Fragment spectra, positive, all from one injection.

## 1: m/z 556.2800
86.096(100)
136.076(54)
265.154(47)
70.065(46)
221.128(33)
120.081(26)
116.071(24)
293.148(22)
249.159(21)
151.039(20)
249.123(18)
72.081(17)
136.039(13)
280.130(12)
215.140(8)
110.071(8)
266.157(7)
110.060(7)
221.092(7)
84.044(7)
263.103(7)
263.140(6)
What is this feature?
By mass alone: 136.076 C8H10NO+, 120.081 C8H10N+, 116.071 C5H10NO2+, 110.071 C5H8N3+, 110.060 C6H8NO+, 86.096 C5H12N+, 84.044 C4H6NO+, 72.081 C4H10N+, 70.065 C4H8N+. Commonly read as 136.076 (tyrosine immonium), 120.081 (phenylalanine immonium), 86.096 (leucine or isoleucine immonium), though other structures fit. Ranked ion formulas (unconfirmed): C33H38N3O5+ (92% of fragment height); C21H42N5O12+ (97% of fragment height). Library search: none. RT 180 s.

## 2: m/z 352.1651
159.092(100) <C10H11N2+>
162.055(67) <C9H8NO2+>
144.081(43) <C10H10N+>
335.141(37)
130.065(34) <C9H8N+>
120.081(31) <C8H10N+>
132.081(26) <C9H10N+>
334.241(25)
170.060(24) <C11H8NO+>
137.060(24) <C8H9O2+>
70.065(22) <C4H8N+>
190.049(21) <C10H8NO3+>
84.081(19) <C5H10N+>
109.101(8) <C8H13+>
95.085(8) <C7H11+>
162.112(8)
95.049(8) <C6H7O+>
93.070(7) <C7H9+>
145.102(7) <C11H13+>
334.203(7)
99.044(7) <C5H7O2+>
119.086(7) <C9H11+>
Identity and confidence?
Tentative composition C20H22N3O3+. The call may need more than this one scan. Confidence 0.76. RT 192 s.
Possible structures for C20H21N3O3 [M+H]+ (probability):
  Trp-Phe, NC(Cc1c[nH]c2ccccc12)C(=O)NC(Cc1ccccc1)C(=O)O (56%)
  none of these (44%)

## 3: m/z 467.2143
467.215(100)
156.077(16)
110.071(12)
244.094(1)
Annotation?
The ion is C24H32N2NaO6+. Another ion of the same compound would help confirm this. RT 204 s.

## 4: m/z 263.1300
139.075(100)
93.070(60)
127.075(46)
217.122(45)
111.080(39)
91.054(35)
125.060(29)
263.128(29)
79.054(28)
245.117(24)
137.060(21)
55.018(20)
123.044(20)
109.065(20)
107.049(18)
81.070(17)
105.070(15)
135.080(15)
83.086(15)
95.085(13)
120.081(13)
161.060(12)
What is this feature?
By mass alone: 127.075 C7H11O2+, 120.081 C8H10N+, 111.080 C7H11O+, 105.070 C8H9+, 95.085 C7H11+, 93.070 C7H9+, 91.054 C7H7+, 83.086 C6H11+, 81.070 C6H9+, 79.054 C6H7+, 55.018 C3H3O+. Commonly read as 91.054 (benzyl or tropylium), though other structures fit. Formula: undetermined. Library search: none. RT 206 s.

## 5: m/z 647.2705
303.133(100) <C16H19N2O4+>
204.065(83) <C11H10NO3+>
140.071(70) <C7H10NO2+>
313.118(50) <C17H17N2O4+>
174.054(34) <C10H8NO2+>
206.081(32) <C11H12NO3+>
86.096(30) <C5H12N+>
474.165(30) <C26H24N3O6+>
285.123(30) <C16H17N2O3+>
70.065(28) <C4H8N+>
416.162(27)
345.144(25) <C18H21N2O5+>
72.081(15) <C4H10N+>
475.173(15)
615.247(14) <C33H35N4O8+ loss of CH4O>
243.112(14) <C14H15N2O2+>
122.060(13) <C7H8NO+>
146.060(11) <C9H8NO+>
415.152(11)
190.049(9) <C10H8NO3+>
206.118(9) <C12H16NO2+>
120.081(9) <C8H10N+>
Best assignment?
C34H39N4O9+; most likely C34H38N4O9 as [M+H]+. No structure assigned. Likely class: Tetrapyrroles and derivatives. Confidence 0.79. RT 207 s.
Possible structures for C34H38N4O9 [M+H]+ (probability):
  COC(=O)C1C(=O)c2c([nH]c(Cc3[nH]c(C=O)c(C)c3CCO)c2C)C1c1[nH]c(C=C2NC(=O)C(CO)=C2C)c(C)c1CCC(=O)O (in silico) (15%)
  none of these (85%)

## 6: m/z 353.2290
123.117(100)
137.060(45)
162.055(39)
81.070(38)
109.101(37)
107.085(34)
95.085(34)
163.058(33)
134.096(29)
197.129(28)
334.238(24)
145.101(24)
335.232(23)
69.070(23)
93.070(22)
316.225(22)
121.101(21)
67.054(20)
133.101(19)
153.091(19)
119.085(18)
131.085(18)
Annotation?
By mass alone: 145.101 C11H13+, 134.096 C9H12N+, 133.101 C10H13+, 131.085 C10H11+, 123.117 C9H15+, 121.101 C9H13+, 119.085 C9H11+, 109.101 C8H13+, 107.085 C8H11+, 95.085 C7H11+, 93.070 C7H9+, 81.070 C6H9+, 69.070 C5H9+, 67.054 C5H7+. Formula: undetermined. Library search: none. RT 209 s.

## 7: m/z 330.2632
330.263(100) <C18H36NO4+ (precursor)>
312.252(50) <C18H34NO3+ loss of H2O>
294.242(29) <C18H32NO2+ loss of 2 H2O>
254.201(20)
253.195(11)
147.117(10) <C11H15+>
81.070(10) <C6H9+>
121.101(10) <C9H13+>
93.070(10) <C7H9+>
95.085(9) <C7H11+>
255.206(9)
67.055(8) <C5H7+>
109.101(8) <C8H13+>
133.101(6) <C10H13+>
107.085(6) <C8H11+>
159.117(6) <C12H15+>
69.070(5) <C5H9+>
135.117(5) <C10H15+>
97.101(5) <C7H13+>
79.055(4) <C6H7+>
313.254(4)
119.086(4) <C9H11+>
Which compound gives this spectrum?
C18H36NO4+; most likely C18H35NO4 as [M+H]+. No structure assigned. Confidence 0.82. RT 212 s.

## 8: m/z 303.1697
180.102(100) <C10H14NO2+>
150.091(24) <C9H12NO+>
124.076(22) <C7H10NO+>
95.049(16) <C6H7O+>
178.086(14) <C10H12NO2+>
95.085(13) <C7H11+>
81.070(12) <C6H9+>
126.091(11) <C7H12NO+>
109.101(11) <C8H13+>
121.101(11) <C9H13+>
107.086(9) <C8H11+>
93.070(9) <C7H9+>
55.055(8) <C4H7+>
108.081(8) <C7H10N+>
257.128(8) <C15H17N2O2+ loss of C2H6O>
109.065(7) <C7H9O+>
303.165(7)
105.070(7) <C8H9+>
136.076(7) <C8H10NO+>
147.117(7) <C11H15+>
159.117(7) <C12H15+>
133.101(7) <C10H13+>
Best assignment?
C17H23N2O3+; most likely C17H22N2O3 as [M+H]+. No structure assigned. Confidence 0.80. RT 221 s.

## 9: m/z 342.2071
211.112(100) <C15H15O+>
183.081(57) <C13H11O+>
183.117(39) <C14H15+>
86.096(31) <C5H12N+>
119.086(23) <C9H11+>
168.093(22) <C13H12+•>
81.070(14) <C6H9+>
155.085(13) <C12H11+>
105.070(12) <C8H9+>
159.117(12) <C12H15+>
93.070(12) <C7H9+>
95.085(11) <C7H11+>
147.117(10) <C11H15+>
121.101(10) <C9H13+>
281.227(10)
133.101(10) <C10H13+>
213.163(10) <C16H21+>
107.085(9) <C8H11+>
173.133(9) <C13H17+>
171.117(8) <C13H15+>
111.080(8) <C7H11O+>
132.102(8) <C6H14NO2+>
Annotation?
Tentative composition C21H28NO3+. Confidence 0.67. RT 223 s.

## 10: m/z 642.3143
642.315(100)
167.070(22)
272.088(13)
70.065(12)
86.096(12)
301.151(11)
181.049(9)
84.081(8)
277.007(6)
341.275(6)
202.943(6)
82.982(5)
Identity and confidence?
By mass alone: 86.096 C5H12N+, 84.081 C5H10N+, 70.065 C4H8N+. Commonly read as 86.096 (leucine or isoleucine immonium), 84.081 (lysine or pipecolate immonium), 70.065 (proline immonium), though other structures fit. Formula: undetermined. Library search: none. RT 235 s.

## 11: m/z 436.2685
124.039(100)
97.101(10) <C7H13+>
125.096(10) <C8H13O+>
71.086(7) <C5H11+>
70.065(6)
189.112(6) <C9H17O4+>
99.080(5) <C6H11O+>
81.070(5) <C6H9+>
436.268(5) <C24H38NO6+ (precursor)>
95.086(5) <C7H11+>
107.085(4) <C8H11+>
125.042(4)
67.054(3)
55.055(3)
105.070(3)
Which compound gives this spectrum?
Tentative composition C24H38NO6+. The call may need more than this one scan. Confidence 0.53. RT 236 s.

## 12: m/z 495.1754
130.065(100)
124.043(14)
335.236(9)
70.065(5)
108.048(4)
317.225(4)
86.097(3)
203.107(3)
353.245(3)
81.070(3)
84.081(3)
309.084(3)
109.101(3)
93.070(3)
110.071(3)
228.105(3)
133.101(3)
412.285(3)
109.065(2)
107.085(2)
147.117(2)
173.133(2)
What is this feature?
By mass alone: 130.065 C9H8N+, 70.065 C4H8N+. Commonly read as 130.065 (indole methylene), though other structures fit. Ranked ion formulas (unconfirmed): C27H31N2O3S2+ (85% of fragment height). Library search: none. RT 238 s.

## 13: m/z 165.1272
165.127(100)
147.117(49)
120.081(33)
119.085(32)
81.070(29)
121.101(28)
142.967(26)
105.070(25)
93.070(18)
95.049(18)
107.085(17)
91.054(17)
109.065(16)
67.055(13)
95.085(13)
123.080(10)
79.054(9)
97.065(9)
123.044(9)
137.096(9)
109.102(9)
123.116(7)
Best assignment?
Precursor loses H2O to 147.117, C3H6 to 123.080, C2H6O to 119.085, C4H8 to 109.065. By mass alone: 147.117 C11H15+, 137.096 C9H13O+, 123.116 C9H15+, 123.080 C8H11O+, 121.101 C9H13+, 120.081 C8H10N+, 119.085 C9H11+, 109.102 C8H13+, 109.065 C7H9O+, 107.085 C8H11+, 105.070 C8H9+, 97.065 C6H9O+, 95.085 C7H11+, 95.049 C6H7O+, 93.070 C7H9+, 91.054 C7H7+, 81.070 C6H9+, 79.054 C6H7+, 67.055 C5H7+. Commonly read as 120.081 (phenylalanine immonium), 91.054 (benzyl or tropylium), though other structures fit. Formula: undetermined. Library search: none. RT 244 s.

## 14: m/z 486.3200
486.321(100) <C29H44NO5+ (precursor)>
89.060(12)
109.101(11) <C8H13+>
84.081(10) <C5H10N+>
121.101(10) <C9H13+>
81.070(9) <C6H9+>
107.085(5) <C8H11+>
93.070(5) <C7H9+>
109.065(5) <C7H9O+>
119.085(5) <C9H11+>
95.086(4) <C7H11+>
147.117(4) <C11H15+>
133.101(4) <C10H13+>
105.070(4) <C8H9+>
145.101(4) <C11H13+>
159.117(4) <C12H15+>
165.091(3) <C10H13O2+>
157.101(3) <C12H13+>
123.117(3) <C9H15+>
133.086(3)
161.132(3) <C12H17+>
70.065(3) <C4H8N+>
Which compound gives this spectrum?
Tentative composition C29H44NO5+. Confidence 0.55. RT 247 s.

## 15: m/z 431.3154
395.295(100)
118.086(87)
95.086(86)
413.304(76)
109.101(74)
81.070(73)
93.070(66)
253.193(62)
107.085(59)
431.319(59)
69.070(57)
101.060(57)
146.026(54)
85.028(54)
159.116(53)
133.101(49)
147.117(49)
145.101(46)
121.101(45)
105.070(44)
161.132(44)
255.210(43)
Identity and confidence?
Precursor loses H2O to 413.304, 2 H2O to 395.295. By mass alone: 161.132 C12H17+, 159.116 C12H15+, 147.117 C11H15+, 145.101 C11H13+, 133.101 C10H13+, 121.101 C9H13+, 118.086 C5H12NO2+, 109.101 C8H13+, 107.085 C8H11+, 105.070 C8H9+, 101.060 C5H9O2+, 95.086 C7H11+, 93.070 C7H9+, 85.028 C4H5O2+, 81.070 C6H9+, 69.070 C5H9+. Formula: undetermined. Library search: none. RT 248 s.

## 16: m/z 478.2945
104.107(100) <C5H14NO+>
184.073(24) <C5H15NO4P+>
124.043(22)
478.301(9)
86.096(8) <C5H12N+>
70.065(5) <C4H8N+>
337.253(4)
81.070(4) <C6H9+>
109.101(4)
95.086(2)
105.070(2)
414.304(2)
460.292(2)
161.132(2)
159.117(2)
121.101(2)
Best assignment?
A weak lead: LPC 15:2, C23H44NO7P, [M+H]+. A better scan would help confirm this. Confidence 0.67. RT 250 s.

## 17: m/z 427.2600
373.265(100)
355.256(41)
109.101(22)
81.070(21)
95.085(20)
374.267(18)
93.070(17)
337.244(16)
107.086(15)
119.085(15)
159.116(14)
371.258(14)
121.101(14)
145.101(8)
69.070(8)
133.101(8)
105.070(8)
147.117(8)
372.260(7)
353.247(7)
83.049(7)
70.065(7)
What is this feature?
By mass alone: 159.116 C12H15+, 147.117 C11H15+, 145.101 C11H13+, 133.101 C10H13+, 121.101 C9H13+, 119.085 C9H11+, 109.101 C8H13+, 107.086 C8H11+, 105.070 C8H9+, 95.085 C7H11+, 93.070 C7H9+, 83.049 C5H7O+, 81.070 C6H9+, 70.065 C4H8N+, 69.070 C5H9+. Formula: undetermined. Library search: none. RT 252 s.

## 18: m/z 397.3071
397.307(100) <C22H41N2O4+ (precursor)>
72.081(78) <C4H10N+>
379.295(28) <C22H39N2O3+ loss of H2O>
70.065(24) <C4H8N+>
272.128(20)
81.070(19) <C6H9+>
95.086(17) <C7H11+>
69.070(17) <C5H9+>
284.089(16)
361.285(14) <C22H37N2O2+ loss of 2 H2O>
255.175(13)
93.070(12) <C7H9+>
67.055(12) <C5H7+>
107.085(11) <C8H11+>
133.101(11) <C10H13+>
145.101(11) <C11H13+>
109.101(11) <C8H13+>
121.101(10) <C9H13+>
126.091(10) <C7H12NO+>
362.269(10) <C22H36NO3+ loss of H2O + NH3>
105.070(10) <C8H9+>
107.049(10) <C7H7O+>
Identity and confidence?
C22H41N2O4+; most likely C22H40N2O4 as [M+H]+. No structure assigned. Confidence 0.81. RT 253 s.

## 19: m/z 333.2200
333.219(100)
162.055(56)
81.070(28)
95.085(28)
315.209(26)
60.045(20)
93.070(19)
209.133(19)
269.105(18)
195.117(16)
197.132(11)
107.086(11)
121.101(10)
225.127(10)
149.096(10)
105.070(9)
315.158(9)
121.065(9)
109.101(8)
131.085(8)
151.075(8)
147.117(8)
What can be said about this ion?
Precursor loses H2O to 315.209. By mass alone: 149.096 C10H13O+, 147.117 C11H15+, 131.085 C10H11+, 121.101 C9H13+, 121.065 C8H9O+, 109.101 C8H13+, 107.086 C8H11+, 105.070 C8H9+, 95.085 C7H11+, 93.070 C7H9+, 81.070 C6H9+, 60.045 C2H6NO+. Formula: undetermined. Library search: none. RT 264 s.

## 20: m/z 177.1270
177.127(100) <C12H17O+ (precursor)>
145.028(39)
159.117(27) <C12H15+ loss of H2O>
93.070(19) <C7H9+ loss of C5H8O>
117.033(15)
133.101(15) <C10H13+ loss of C2H4O>
81.070(12) <C6H9+ loss of C6H8O>
149.060(11)
131.085(10) <C10H11+ loss of C2H6O>
107.085(10) <C8H11+ loss of C4H6O>
149.133(10) <C11H17+ loss of CO>
117.070(10) <C9H9+ loss of C3H8O>
121.101(9) <C9H13+ loss of C3H4O>
91.054(8) <C7H7+ loss of C5H10O>
79.054(8) <C6H7+ loss of C6H10O>
121.065(7) <C8H9O+ loss of C4H8>
135.117(7) <C10H15+ loss of C2H2O>
67.055(6) <C5H7+>
105.070(6) <C8H9+ loss of C4H8O>
95.086(5) <C7H11+ loss of C5H6O>
106.042(4) <C7H6O+•>
97.065(4) <C6H9O+ loss of C6H8>
Best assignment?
The ion is C12H17O+. Confidence 1.00. RT 266 s.

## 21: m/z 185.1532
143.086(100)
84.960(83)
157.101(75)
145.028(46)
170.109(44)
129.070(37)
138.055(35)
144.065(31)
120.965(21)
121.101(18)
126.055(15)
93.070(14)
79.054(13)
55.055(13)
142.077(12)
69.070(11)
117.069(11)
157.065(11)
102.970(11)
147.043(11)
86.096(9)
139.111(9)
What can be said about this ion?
C11H21O2+; most likely C11H20O2 as [M+H]+. No structure assigned. Much of the strong signal is not assigned to this ion. RT 267 s.

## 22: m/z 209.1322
209.133(100) <C16H17+ (precursor)>
194.109(16) <C15H14+•>
149.060(11)
179.086(7) <C14H11+ loss of C2H6>
121.065(7)
177.055(6)
167.085(6) <C13H11+ loss of C3H6>
181.101(5) <C14H13+ loss of C2H4>
106.041(5)
93.070(4) <C7H9+>
180.093(3) <C14H12+•>
95.086(3) <C7H11+>
81.070(3) <C6H9+>
93.033(3)
91.054(3) <C7H7+>
125.060(3)
121.101(3) <C9H13+ loss of C7H4>
107.086(3) <C8H11+>
149.132(2)
165.070(2) <C13H9+ loss of C3H8>
153.091(2)
135.117(2)
Identity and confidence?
Tentative composition C16H17+. Confidence 0.69. RT 278 s.

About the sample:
Sample origin: Homo sapiens
Instrument: Q Exactive
Preparation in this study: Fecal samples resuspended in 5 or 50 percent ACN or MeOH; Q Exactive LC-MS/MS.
This injection: material: feces; extract: 50% methanol
Dataset: Fecal characterization test dataset
